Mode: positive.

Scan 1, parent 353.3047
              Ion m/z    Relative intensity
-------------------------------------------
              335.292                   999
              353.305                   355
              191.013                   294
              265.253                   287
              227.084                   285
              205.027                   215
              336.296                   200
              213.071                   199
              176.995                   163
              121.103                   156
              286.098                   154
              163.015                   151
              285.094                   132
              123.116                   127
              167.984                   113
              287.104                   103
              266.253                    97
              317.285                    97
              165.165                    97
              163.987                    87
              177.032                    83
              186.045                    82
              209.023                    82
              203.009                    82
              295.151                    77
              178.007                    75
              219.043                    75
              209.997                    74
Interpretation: Ion formula C22H41O3+; adduct and structure open. It comes off at 10.3 min.

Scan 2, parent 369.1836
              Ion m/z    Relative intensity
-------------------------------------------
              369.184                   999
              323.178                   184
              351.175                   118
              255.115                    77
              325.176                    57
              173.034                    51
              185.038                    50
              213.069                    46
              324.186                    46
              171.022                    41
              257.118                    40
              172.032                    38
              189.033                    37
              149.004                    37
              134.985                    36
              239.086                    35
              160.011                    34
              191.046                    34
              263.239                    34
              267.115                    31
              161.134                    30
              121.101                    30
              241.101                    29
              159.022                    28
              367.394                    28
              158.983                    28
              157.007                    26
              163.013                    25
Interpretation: Neutral losses: CH2O2 to 323.178. By mass alone: 121.101 C9H13+. It comes off at 9.8 min.

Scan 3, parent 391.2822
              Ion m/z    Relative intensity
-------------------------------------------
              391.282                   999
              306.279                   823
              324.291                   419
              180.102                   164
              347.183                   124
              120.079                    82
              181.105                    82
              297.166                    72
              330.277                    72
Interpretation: Best ion formula, uncertain: C22H40NaO4+. A better scan would help confirm this. It comes off at 9.8 min.

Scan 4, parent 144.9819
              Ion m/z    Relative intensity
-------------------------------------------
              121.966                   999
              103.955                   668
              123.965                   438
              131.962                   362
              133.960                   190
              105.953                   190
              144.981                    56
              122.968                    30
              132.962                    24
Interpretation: Reads as inorganic or metal-containing ion. It comes off at 10.2 min.

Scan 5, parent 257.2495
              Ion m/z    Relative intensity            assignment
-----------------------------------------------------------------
              257.248                   999 C16H33O2+ precursor
              103.075                    68 C5H11O2+ (loss of C11H22)
              187.169                    51 C11H23O2+ (loss of C5H10)
              159.138                    51 C9H19O2+ (loss of C7H14)
              219.209                    47
              149.131                    47
              173.153                    44 C10H21O2+ (loss of C6H12)
              201.182                    44
              163.146                    37
              145.122                    34 C8H17O2+ (loss of C8H16)
              117.090                    33 C6H13O2+ (loss of C10H20)
              131.106                    29 C7H15O2+ (loss of C9H18)
              139.112                    29 C9H15O+ (loss of C7H18O)
              135.116                    29 C10H15+ (loss of C6H18O2)
              101.059                    29 C5H9O2+ (loss of C11H24)
              107.086                    29 C8H11+ (loss of C8H22O2)
              121.101                    25 C9H13+ (loss of C7H20O2)
              153.129                    23
               97.100                    23 C7H13+ (loss of C9H20O2)
              237.219                    23
              167.142                    22
              177.165                    21 C13H21+ (loss of C3H12O2)
              215.200                    19 C13H27O2+ (loss of C3H6)
              181.158                    19
              125.098                    19
              111.080                    17 C7H11O+ (loss of C9H22O)
              111.119                    16
              123.115                    13
Interpretation: Best ion formula, uncertain: C16H33O2+. It comes off at 10.0 min.
Chance of each structure for C16H32O2 [M+H]+: Methyl pentadecanoate, CCCCCCCCCCCCCCC(=O)OC (0.18) | none of these (0.82)

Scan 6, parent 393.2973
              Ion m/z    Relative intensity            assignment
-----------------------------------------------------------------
              393.298                   999 C22H42NaO4+ precursor
              132.101                   343
              147.117                   111             C11H15+
              297.253                    83
              121.099                    80
              161.132                    69             C12H17+
              149.133                    69             C11H17+
              283.240                    66
              133.101                    58             C10H13+
              173.133                    58             C13H17+
              105.069                    57               C8H9+
              107.089                    56
              175.146                    52
              135.118                    46
              247.240                    45
              255.210                    40 C19H27+ (loss of C3H15NaO4)
              257.225                    40
              159.115                    39
              109.099                    37
              203.178                    35
              163.148                    34             C12H19+
              227.178                    31
              201.162                    31
              189.159                    30
              177.158                    29
              162.132                    28
              119.086                    26              C9H11+
              131.085                    25             C10H11+
Interpretation: Best ion formula, uncertain: C22H42NaO4+. Likely class: Fatty Acyls. This ion alone may not settle the call. It comes off at 10.3 min.

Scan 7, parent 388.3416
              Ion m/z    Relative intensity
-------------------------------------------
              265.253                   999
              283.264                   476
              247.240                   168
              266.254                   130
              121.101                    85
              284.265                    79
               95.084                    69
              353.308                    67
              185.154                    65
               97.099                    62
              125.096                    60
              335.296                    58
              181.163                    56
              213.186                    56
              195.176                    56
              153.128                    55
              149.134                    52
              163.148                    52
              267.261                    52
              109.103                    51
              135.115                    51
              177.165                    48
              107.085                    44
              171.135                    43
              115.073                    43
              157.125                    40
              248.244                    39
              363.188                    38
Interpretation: Ion formula C22H46NO4+; adduct and structure open. Much of the strong signal is not assigned to this ion. It comes off at 10.3 min.

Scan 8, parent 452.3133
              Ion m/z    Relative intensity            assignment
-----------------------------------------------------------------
              452.313                   999 C27H43NNaO3+ precursor
              120.079                    43           C6H11NNa+
              173.058                    43          C9H10NaO2+
              166.087                    29           C9H12NO2+
              188.067                    22         C9H11NNaO2+
              303.231                    21
              396.346                    14
              135.123                    14
Interpretation: Best ion formula, uncertain: C27H43NNaO3+. It comes off at 10.0 min.

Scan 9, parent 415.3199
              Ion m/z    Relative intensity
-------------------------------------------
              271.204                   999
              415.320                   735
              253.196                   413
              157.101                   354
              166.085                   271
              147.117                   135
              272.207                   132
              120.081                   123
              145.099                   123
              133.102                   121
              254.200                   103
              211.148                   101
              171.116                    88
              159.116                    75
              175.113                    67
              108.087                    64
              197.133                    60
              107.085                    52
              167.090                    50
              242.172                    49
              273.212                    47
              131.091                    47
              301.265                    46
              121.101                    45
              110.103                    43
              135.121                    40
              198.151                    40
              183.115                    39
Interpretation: By mass alone: 171.116 C13H15+, 159.116 C12H15+, 157.101 C12H13+, 147.117 C11H15+, 120.081 C8H10N+, 107.085 C8H11+. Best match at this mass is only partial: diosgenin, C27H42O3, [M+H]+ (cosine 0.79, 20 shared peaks). It comes off at 9.9 min.

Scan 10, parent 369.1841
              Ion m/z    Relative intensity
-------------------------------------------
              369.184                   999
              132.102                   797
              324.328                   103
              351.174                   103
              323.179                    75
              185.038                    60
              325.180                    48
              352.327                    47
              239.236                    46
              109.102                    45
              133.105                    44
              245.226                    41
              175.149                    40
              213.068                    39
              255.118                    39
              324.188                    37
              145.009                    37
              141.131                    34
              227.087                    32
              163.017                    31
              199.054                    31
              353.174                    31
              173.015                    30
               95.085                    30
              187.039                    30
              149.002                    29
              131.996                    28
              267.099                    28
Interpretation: Neutral losses: H2O to 351.174. By mass alone: 132.102 C6H14NO2+, 109.102 C8H13+. It comes off at 9.8 min.

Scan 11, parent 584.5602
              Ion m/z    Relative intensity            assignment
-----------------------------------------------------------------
              184.170                   999           C11H22NO+
              582.553                   700
              584.562                   415 C36H74NO4+ precursor
              566.544                   241
              298.311                   206           C19H40NO+
              397.368                   123 C25H49O3+ (loss of C11H25NO)
              280.299                   112            C19H38N+
              185.173                   110
              567.549                   104
              142.126                    67
              123.118                    64
              269.307                    57
              268.294                    57
              398.372                    56
              382.374                    55
              299.315                    49
              439.423                    47
              548.529                    47
              530.514                    38
Interpretation: Best ion formula, uncertain: C36H74NO4+. It comes off at 9.8 min.

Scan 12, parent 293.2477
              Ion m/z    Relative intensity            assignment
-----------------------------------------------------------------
              293.247                   999 C19H33O2+ precursor
              109.101                   429 C8H13+ (loss of C11H20O2)
              261.221                   376 C18H29O+ (loss of CH4O)
               95.085                   245 C7H11+ (loss of C12H22O2)
              123.117                   220 C9H15+ (loss of C10H18O2)
              243.210                   186 C18H27+ (loss of CH6O2)
              187.149                   136
              137.132                   131 C10H17+ (loss of C9H16O2)
              173.132                   116
              161.133                   107 C12H17+ (loss of C7H16O2)
              163.147                   107 C12H19+ (loss of C7H14O2)
              165.130                   106
              107.086                   105 C8H11+ (loss of C11H22O2)
              151.148                    99 C11H19+ (loss of C8H14O2)
              177.165                    96 C13H21+ (loss of C6H12O2)
              244.216                    96
              137.095                    96 C9H13O+ (loss of C10H20O)
              147.116                    95 C11H15+ (loss of C8H18O2)
              159.116                    95 C12H15+ (loss of C7H18O2)
              179.141                    94
              262.223                    86
              209.153                    81 C13H21O2+ (loss of C6H12)
              223.170                    80 C14H23O2+ (loss of C5H10)
              135.118                    80
              121.100                    80 C9H13+ (loss of C10H20O2)
              110.103                    77
              131.087                    76
              149.133                    70 C11H17+ (loss of C8H16O2)
Interpretation: A weak lead: FA 18:3 methyl ester, C19H32O2, [M+H]+. It comes off at 10.3 min.

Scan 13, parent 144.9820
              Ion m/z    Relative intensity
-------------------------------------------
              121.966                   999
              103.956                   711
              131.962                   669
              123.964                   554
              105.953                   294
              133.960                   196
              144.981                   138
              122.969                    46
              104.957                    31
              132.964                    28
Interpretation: Reads as inorganic or metal-containing ion. It comes off at 10.2 min.

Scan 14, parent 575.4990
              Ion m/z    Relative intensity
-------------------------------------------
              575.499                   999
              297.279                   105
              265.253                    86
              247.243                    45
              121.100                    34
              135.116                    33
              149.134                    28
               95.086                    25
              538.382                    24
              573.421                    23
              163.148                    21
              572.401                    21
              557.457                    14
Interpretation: By mass alone: 163.148 C12H19+, 95.086 C7H11+. Candidate ion formulas, none certain: C32H67N2O6+, score 0.12. It comes off at 10.2 min.

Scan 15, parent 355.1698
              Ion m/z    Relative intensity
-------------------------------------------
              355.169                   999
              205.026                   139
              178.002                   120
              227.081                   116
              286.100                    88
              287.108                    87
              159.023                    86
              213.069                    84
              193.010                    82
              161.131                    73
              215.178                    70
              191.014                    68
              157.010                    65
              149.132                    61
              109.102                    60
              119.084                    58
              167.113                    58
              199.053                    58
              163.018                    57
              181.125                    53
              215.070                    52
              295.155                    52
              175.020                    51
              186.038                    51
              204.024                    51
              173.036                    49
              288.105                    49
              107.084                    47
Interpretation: Neutral losses: C5H8 to 287.108. By mass alone: 149.132 C11H17+, 109.102 C8H13+. It comes off at 10.4 min.

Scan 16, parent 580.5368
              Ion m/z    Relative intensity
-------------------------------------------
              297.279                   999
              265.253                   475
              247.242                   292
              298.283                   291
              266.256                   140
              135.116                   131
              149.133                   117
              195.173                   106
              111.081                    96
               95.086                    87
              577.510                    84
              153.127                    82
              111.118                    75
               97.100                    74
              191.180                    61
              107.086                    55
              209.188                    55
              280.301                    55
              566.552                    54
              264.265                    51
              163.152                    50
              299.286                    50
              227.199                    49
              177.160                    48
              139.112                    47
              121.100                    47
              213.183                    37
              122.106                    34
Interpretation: By mass alone: 149.133 C11H17+, 107.086 C8H11+, 97.100 C7H13+, 95.086 C7H11+. It comes off at 10.4 min.

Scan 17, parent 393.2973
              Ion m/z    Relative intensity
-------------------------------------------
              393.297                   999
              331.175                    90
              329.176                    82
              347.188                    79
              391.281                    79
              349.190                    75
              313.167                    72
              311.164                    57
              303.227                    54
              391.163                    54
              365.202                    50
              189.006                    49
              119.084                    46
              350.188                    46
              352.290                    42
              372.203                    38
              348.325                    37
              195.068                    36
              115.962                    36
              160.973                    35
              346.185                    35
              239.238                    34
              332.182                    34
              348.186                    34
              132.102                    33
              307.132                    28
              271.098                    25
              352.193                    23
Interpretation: Ion formula C22H42NaO4+; adduct and structure open. This ion alone may not settle the call. It comes off at 10.0 min.

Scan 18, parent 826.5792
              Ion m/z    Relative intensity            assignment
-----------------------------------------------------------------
              566.550                   999          C36H72NO3+
              567.556                   439
              340.320                   170          C21H42NO2+
              342.323                    77
              548.541                    70          C36H70NO2+
              568.611                    67
              262.250                    65
              280.301                    63            C19H38N+
              568.551                    63
              341.335                    61
              184.077                    55
              313.280                    55
              569.551                    54           C36H73O4+
              566.629                    53
Interpretation: Probably PI-Cer 36:0;O3, C42H84NO12P, as [M+H]+. It comes off at 10.4 min.

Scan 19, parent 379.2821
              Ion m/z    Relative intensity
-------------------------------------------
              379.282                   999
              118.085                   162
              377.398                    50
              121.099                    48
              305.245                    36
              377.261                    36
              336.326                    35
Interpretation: Best ion formula, uncertain: C21H40NaO4+. A better scan would help confirm this. It comes off at 9.9 min.

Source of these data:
Organism: Homo sapiens
Instrument: maXis
Study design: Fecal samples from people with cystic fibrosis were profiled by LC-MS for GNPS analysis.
Sample metadata: clinical group: cystic fibrosis; material: feces
Data set: CF Fecal study
Repository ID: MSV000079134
